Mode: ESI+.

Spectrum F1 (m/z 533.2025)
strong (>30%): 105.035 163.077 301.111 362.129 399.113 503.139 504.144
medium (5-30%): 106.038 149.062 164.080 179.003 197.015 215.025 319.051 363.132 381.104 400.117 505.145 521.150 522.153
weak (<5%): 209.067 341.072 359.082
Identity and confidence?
Ion formula probably C26H26FN8O4+. The call may need more than this one scan. Retention 6.8 min.
Candidates for C26H25FN8O4 [M+H]+, with the chance of each: C#CCN(Cc1cc2c(=O)[nH]c(C)nc2cc1C)c1ccc(C(=O)NC(CCc2nn[nH]n2)C(=O)O)c(F)c1: 50%; none of these: 50%

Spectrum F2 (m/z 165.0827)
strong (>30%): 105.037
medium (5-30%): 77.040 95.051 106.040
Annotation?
Ion formula probably C10H11O2+. The selected precursor is its M+2 isotope peak. Retention 6.8 min.

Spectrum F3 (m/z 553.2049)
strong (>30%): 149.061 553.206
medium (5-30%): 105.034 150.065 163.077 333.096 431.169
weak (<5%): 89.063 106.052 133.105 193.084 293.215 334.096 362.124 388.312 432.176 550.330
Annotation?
Likely formula C28H34O10 ([M+Na]+, ion C28H34NaO10+). Retention 6.8 min.
Candidates for C28H34O10 [M+Na]+, with the chance of each: bis[2-(2-benzoyloxyethoxy)ethyl] hexanedioate, O=C(CCCCC(=O)OCCOCCOC(=O)c1ccccc1)OCCOCCOC(=O)c1ccccc1: 7%; O=C(CCC(=O)OCCOCCOC(=O)c1ccccc1)OCCCOCCCOC(=O)c1ccccc1 (in silico): 4%; none of these: 89%
Annotated peaks: 105.034 C7H5O+; 149.061 C9H9O2+; 163.077 C10H11O2+; 193.084 C9H14NaO3+; 293.215 C18H29O3+; 553.206 C28H34NaO10+ (precursor)

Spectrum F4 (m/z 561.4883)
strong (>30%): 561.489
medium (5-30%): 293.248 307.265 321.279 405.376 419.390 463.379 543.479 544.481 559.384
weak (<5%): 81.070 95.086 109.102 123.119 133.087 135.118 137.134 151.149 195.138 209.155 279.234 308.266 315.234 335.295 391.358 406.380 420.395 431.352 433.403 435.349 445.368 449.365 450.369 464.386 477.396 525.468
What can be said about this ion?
Ion formula probably C36H65O4+. Retention 6.8 min.
Annotated peaks: 81.070 C6H9+; 95.086 C7H11+; 109.102 C8H13+; 135.118 C10H15+; 137.134 C10H17+; 151.149 C11H19+; 195.138 C12H19O2+; 209.155 C13H21O2+; 279.234 C18H31O2+; 293.248 C19H33O2+; 307.265 C20H35O2+; 321.279 C21H37O2+; 335.295 C22H39O2+; 391.358 C26H47O2+; 405.376 C27H49O2+; 419.390 C28H51O2+; 431.352 C28H47O3+; 433.403 C29H53O2+; 435.349 C27H47O4+; 445.368 C29H49O3+; 449.365 C28H49O4+; 463.379 C29H51O4+ (C7H14 lost); 477.396 C30H53O4+ (C6H12 lost); 525.468 C36H61O2+ (2 H2O lost); 543.479 C36H63O3+ (H2O lost); 561.489 C36H65O4+ (precursor)

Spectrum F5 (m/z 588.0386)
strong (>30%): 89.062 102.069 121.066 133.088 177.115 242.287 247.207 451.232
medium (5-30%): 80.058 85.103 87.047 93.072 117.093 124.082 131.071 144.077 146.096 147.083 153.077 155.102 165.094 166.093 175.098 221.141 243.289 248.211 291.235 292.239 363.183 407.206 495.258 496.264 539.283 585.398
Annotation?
Low-mass fragments fit 93.072 C7H9+, 89.062 C4H9O2+, 85.103 C6H13+. Retention 6.9 min.

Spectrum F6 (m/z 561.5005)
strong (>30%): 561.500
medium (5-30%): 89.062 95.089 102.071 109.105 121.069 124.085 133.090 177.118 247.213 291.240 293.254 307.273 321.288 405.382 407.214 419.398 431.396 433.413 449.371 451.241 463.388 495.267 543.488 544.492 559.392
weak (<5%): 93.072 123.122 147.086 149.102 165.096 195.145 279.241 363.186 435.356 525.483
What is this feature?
Precursor loses H2O to 543.488, 2 H2O to 525.483. Low-mass fragments fit 93.072 C7H9+. Retention 6.9 min.

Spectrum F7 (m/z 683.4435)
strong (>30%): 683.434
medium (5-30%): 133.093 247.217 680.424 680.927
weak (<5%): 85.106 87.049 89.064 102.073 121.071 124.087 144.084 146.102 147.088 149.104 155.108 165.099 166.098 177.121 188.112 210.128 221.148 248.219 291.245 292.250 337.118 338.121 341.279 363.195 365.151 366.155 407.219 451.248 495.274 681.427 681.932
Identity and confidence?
Ion formula probably C35H64NaO11+. This scan alone may not settle the call. Retention 6.9 min.

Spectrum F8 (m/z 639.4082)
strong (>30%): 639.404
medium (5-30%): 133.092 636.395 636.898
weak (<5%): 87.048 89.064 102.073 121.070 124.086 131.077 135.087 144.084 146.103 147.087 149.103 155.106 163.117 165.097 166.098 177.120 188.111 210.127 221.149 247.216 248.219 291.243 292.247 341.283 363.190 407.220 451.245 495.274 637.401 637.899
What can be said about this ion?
Ion formula probably C33H60NaO10+. This scan alone may not settle the call. Retention 7.0 min.

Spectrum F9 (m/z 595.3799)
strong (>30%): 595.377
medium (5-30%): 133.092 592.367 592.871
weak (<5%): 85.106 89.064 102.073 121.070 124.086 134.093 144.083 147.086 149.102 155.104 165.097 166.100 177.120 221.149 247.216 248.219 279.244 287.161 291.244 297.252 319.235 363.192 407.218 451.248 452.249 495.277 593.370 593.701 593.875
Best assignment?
Ion formula probably C31H56NaO9+. This scan alone may not settle the call. Retention 7.0 min.

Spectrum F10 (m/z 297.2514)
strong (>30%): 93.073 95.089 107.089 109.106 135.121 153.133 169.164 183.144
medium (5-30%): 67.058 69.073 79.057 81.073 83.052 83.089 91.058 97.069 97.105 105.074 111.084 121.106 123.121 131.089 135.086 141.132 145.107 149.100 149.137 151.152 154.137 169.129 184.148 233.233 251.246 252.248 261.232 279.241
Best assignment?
Precursor loses H2O to 279.241, CH2O2 to 251.246. Retention 7.1 min.

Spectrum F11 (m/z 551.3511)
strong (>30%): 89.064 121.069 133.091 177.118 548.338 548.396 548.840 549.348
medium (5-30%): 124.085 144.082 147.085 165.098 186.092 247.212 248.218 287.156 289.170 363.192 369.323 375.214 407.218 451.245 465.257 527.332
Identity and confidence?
Ion formula probably C29H52NaO8+. Another ion of the same compound would help confirm this. Retention 7.1 min.

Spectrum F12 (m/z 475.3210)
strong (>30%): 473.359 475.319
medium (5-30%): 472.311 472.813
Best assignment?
Ion formula probably C27H43N2O5+. The call may need more than this one scan. Some main peaks are unassigned, so the spectrum may be mixed. Retention 7.2 min.

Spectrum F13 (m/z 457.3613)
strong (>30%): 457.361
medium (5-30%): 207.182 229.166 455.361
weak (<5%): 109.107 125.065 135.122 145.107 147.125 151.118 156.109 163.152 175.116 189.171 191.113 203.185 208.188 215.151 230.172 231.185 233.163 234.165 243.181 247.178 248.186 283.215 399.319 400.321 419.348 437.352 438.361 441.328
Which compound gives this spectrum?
Precursor loses HF to 437.352. Low-mass fragments fit 147.125 C5H15N4O+. Retention 7.6 min.

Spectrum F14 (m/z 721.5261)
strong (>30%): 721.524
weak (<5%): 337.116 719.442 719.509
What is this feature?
Ion formula probably C40H74NaO9+. Another ion of the same compound would help confirm this. Retention 7.7 min.

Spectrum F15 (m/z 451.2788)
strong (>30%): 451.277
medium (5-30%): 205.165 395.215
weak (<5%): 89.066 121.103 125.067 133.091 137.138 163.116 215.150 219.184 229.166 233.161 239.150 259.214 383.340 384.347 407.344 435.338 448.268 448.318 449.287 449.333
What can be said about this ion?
Precursor loses C4H8 to 395.215. Low-mass fragments fit 121.103 C9H13+. Retention 7.8 min.

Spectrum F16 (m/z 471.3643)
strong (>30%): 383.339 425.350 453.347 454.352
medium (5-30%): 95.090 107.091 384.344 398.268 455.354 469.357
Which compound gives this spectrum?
Ion formula probably C29H47N2O3+. This scan alone may not settle the call. Retention 7.9 min.
Annotated peaks: 398.268 C25H36NO3+ (C4H11N lost); 425.350 C28H45N2O+ (CH2O2 lost); 453.347 C29H45N2O2+ (H2O lost)

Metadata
Organism: Homo sapiens
MS platform: maXis
Preparation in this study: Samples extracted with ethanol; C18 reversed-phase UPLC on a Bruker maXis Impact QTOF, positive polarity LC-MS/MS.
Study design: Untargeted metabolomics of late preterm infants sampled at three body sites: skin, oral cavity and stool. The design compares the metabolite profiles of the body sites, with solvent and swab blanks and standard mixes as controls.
Clinical group: healthy late preterm infant
Material: skin swab
Method: C18 RP-UPLC maXis Impact positive mode
Keywords: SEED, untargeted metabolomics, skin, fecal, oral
